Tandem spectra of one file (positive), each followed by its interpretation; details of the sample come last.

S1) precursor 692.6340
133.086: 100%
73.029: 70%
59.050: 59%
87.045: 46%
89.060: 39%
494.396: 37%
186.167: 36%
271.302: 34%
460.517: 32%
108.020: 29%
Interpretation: Best ion formula, uncertain: C47H82NO2+. This scan alone may not settle the call. Observed at 89 s. CE 20.
Peak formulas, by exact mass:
- 59.050 C3H7O+
- 73.029 C3H5O2+
- 87.045 C4H7O2+
- 271.302 C18H39O+
- 494.396 C33H52NO2+

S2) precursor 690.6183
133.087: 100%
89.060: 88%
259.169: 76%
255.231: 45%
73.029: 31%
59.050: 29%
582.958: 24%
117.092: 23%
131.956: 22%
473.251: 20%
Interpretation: Best ion formula, uncertain: C47H80NO2+. This scan alone may not settle the call. Observed at 89 s. CE 20.
Candidates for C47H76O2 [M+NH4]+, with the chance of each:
- CCC=CCC=CCC=CCC=CCCCCCC(=O)OC1CCC2(C)C(=CCC3C2CCC2(C)C(C(C)CCC(C)C(C)C)CCC32)C1, p=0.23
- SE 29:1/18:4, CCC=CCC=CCC=CCC=CCCCCC(=O)OC1CCC2(C)C(=CCC3C2CCC2(C)C(C(C)CCC(CC)C(C)C)CCC32)C1, p=0.08
- not listed, p=0.69
Peak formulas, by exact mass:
- 59.050 C3H7O+
- 73.029 C3H5O2+
- 117.092 C6H13O2+
- 255.231 C16H31O2+
- 259.169 C17H23O2+

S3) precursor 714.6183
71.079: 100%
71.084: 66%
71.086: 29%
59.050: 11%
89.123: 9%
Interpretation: Best ion formula, uncertain: C49H80NO2+. This scan alone may not settle the call. Some main peaks are unassigned, so the spectrum may be mixed. Observed at 90 s. CE 20.

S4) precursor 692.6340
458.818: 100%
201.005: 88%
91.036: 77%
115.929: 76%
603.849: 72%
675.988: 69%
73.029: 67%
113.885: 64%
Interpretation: Best ion formula, uncertain: C47H82NO2+. This scan alone may not settle the call. Some main peaks are unassigned, so the spectrum may be mixed. Observed at 91 s. CE 20.

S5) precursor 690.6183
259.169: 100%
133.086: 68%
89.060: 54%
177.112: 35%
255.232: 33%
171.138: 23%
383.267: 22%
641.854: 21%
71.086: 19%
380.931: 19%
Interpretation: Best ion formula, uncertain: C47H80NO2+. This scan alone may not settle the call. Observed at 91 s. CE 20.
Candidates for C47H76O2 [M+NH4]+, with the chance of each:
- CCC=CCC=CCC=CCC=CCCCCCC(=O)OC1CCC2(C)C(=CCC3C2CCC2(C)C(C(C)CCC(C)C(C)C)CCC32)C1, p=0.23
- SE 29:1/18:4, CCC=CCC=CCC=CCC=CCCCCC(=O)OC1CCC2(C)C(=CCC3C2CCC2(C)C(C(C)CCC(CC)C(C)C)CCC32)C1, p=0.08
- not listed, p=0.69
Peak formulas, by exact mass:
- 71.086 C5H11+
- 171.138 C10H19O2+
- 255.232 C16H31O2+
- 259.169 C17H23O2+

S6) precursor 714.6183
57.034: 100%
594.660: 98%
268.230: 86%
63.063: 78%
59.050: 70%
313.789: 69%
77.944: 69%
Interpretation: Best ion formula, uncertain: C49H80NO2+. This scan alone may not settle the call. Some main peaks are unassigned, so the spectrum may be mixed. Observed at 92 s. CE 20.

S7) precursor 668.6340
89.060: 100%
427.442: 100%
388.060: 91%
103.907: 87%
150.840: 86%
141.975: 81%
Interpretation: Best ion formula, uncertain: C45H82NO2+. Some main peaks are unassigned, so the spectrum may be mixed. Observed at 93 s. CE 20.

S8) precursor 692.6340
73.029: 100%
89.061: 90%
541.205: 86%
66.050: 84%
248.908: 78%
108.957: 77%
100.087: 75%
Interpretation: Best ion formula, uncertain: C47H82NO2+. This scan alone may not settle the call. Some main peaks are unassigned, so the spectrum may be mixed. Observed at 93 s. CE 20.

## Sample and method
Species: Homo sapiens
Mass spectrometer: Thermo Q Exactive Plus Orbitrap
Material: adipose tissue
Clinical group: obese
Sample: depot location: Visceral
Title: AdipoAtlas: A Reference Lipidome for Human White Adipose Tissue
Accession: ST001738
